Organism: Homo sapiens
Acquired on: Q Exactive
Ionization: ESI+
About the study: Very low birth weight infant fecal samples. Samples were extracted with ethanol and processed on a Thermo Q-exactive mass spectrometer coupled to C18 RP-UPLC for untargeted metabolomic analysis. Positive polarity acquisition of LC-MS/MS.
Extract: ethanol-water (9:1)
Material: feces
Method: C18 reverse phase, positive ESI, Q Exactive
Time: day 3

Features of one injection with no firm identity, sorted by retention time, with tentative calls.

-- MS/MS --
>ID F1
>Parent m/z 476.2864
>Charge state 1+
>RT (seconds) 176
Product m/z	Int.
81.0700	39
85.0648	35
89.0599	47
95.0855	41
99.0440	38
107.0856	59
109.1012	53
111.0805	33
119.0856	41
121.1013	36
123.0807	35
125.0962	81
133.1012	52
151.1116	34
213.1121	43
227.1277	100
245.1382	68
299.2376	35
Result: C23H42NO9+; most likely C23H38O9 as [M+NH4]+. No structure assigned.
Fragment ions: 81.0700 C6H9+ | 85.0648 C5H9O+ | 89.0599 C4H9O2+ | 95.0855 C7H11+ | 99.0440 C5H7O2+ | 107.0856 C8H11+ | 109.1012 C8H13+ | 111.0805 C7H11O+ | 119.0856 C9H11+ | 121.1013 C9H13+ | 123.0807 C8H11O+ | 125.0962 C8H13O+ | 133.1012 C10H13+ | 151.1116 C10H15O+ | 213.1121 C11H17O4+ | 227.1277 C12H19O4+ | 245.1382 C12H21O5+ | 299.2376 C21H31O+

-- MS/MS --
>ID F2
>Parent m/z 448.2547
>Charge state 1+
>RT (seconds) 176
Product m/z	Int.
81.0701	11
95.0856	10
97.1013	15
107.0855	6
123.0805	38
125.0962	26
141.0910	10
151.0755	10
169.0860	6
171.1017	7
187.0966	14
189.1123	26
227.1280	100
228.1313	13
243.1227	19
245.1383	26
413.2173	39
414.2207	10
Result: Ion formula probably C21H38NO9+.
Fragment ions: 81.0701 C6H9+ | 95.0856 C7H11+ | 97.1013 C7H13+ | 107.0855 C8H11+ | 123.0805 C8H11O+ | 125.0962 C8H13O+ | 141.0910 C8H13O2+ | 151.0755 C9H11O2+ | 169.0860 C9H13O3+ | 171.1017 C9H15O3+ | 187.0966 C9H15O4+ | 189.1123 C9H17O4+ | 227.1280 C12H19O4+ | 243.1227 C12H19O5+ | 245.1383 C12H21O5+ | 413.2173 C21H33O8+ (loss of H2O + NH3)

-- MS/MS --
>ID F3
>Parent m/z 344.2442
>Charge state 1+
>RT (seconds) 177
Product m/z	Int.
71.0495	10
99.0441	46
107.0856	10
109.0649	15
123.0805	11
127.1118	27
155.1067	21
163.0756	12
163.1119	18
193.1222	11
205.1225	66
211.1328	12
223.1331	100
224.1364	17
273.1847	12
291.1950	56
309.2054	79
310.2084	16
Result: C18H34NO5+; most likely C18H30O5 as [M+NH4]+. No structure assigned.
Fragment ions: 71.0495 C4H7O+ | 99.0441 C5H7O2+ | 107.0856 C8H11+ | 109.0649 C7H9O+ | 123.0805 C8H11O+ | 127.1118 C8H15O+ | 155.1067 C9H15O2+ | 163.0756 C10H11O2+ | 163.1119 C11H15O+ | 211.1328 C12H19O3+ | 273.1847 C18H25O2+ (loss of H9NO3) | 291.1950 C18H27O3+ (loss of 2 H2O + NH3) | 309.2054 C18H29O4+ (loss of H2O + NH3)

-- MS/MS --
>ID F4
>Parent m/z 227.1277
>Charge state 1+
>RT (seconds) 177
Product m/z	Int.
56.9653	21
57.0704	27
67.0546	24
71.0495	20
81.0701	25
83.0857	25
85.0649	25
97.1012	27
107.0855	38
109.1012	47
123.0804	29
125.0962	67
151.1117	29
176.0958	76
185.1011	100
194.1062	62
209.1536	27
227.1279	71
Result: Composition C12H19O4+; not identified further. A better scan would help confirm this.
Fragment ions: 57.0704 C4H9+ | 67.0546 C5H7+ | 71.0495 C4H7O+ | 81.0701 C6H9+ | 83.0857 C6H11+ | 85.0649 C5H9O+ | 97.1012 C7H13+ | 107.0855 C8H11+ | 109.1012 C8H13+ | 123.0804 C8H11O+ | 125.0962 C8H13O+ | 151.1117 C10H15O+ (loss of C2H4O3) | 227.1279 precursor

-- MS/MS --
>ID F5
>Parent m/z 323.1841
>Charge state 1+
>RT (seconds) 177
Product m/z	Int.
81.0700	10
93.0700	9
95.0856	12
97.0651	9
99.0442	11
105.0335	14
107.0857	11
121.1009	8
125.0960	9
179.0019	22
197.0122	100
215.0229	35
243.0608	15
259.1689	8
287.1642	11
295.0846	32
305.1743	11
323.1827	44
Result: Ion formula probably C18H27O5+. A better scan would help confirm this. Some main peaks are unassigned, so the spectrum may be mixed.

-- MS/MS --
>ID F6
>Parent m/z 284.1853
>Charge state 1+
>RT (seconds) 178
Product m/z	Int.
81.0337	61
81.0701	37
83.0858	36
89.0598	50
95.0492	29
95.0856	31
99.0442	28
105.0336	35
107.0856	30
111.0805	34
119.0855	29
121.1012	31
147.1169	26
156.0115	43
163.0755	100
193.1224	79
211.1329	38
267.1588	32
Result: C15H26NO4+; most likely C15H22O4 as [M+NH4]+. No structure assigned.
Fragment ions: 81.0337 C5H5O+ | 81.0701 C6H9+ | 83.0858 C6H11+ | 95.0492 C6H7O+ | 95.0856 C7H11+ | 99.0442 C5H7O2+ | 105.0336 C7H5O+ | 107.0856 C8H11+ | 111.0805 C7H11O+ | 119.0855 C9H11+ | 121.1012 C9H13+ | 147.1169 C11H15+ | 193.1224 C12H17O2+ (loss of C3H9NO2) | 211.1329 C12H19O3+ (loss of C3H7NO) | 267.1588 C15H23O4+ (loss of NH3)

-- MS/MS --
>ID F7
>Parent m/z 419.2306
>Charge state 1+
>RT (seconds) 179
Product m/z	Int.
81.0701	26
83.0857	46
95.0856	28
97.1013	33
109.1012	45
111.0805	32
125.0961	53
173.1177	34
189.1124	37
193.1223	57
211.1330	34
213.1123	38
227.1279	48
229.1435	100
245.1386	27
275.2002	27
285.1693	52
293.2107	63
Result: Ion formula probably C20H35O9+.
Fragment ions: 81.0701 C6H9+ | 83.0857 C6H11+ | 95.0856 C7H11+ | 97.1013 C7H13+ | 109.1012 C8H13+ | 111.0805 C7H11O+ | 125.0961 C8H13O+ | 173.1177 C9H17O3+ | 189.1124 C9H17O4+ | 193.1223 C12H17O2+ | 211.1330 C12H19O3+ | 213.1123 C11H17O4+ | 227.1279 C12H19O4+ | 229.1435 C12H21O4+ | 245.1386 C12H21O5+ | 275.2002 C18H27O2+ | 285.1693 C15H25O5+ | 293.2107 C18H29O3+

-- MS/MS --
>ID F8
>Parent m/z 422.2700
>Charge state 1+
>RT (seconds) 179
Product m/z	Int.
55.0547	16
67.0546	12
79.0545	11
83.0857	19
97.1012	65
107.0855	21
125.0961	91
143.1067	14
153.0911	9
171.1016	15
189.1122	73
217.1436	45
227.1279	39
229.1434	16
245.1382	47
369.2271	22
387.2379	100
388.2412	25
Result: By mass alone: 107.0855 C8H11+, 97.1012 C7H13+, 83.0857 C6H11+, 79.0545 C6H7+, 67.0546 C5H7+, 55.0547 C4H7+.
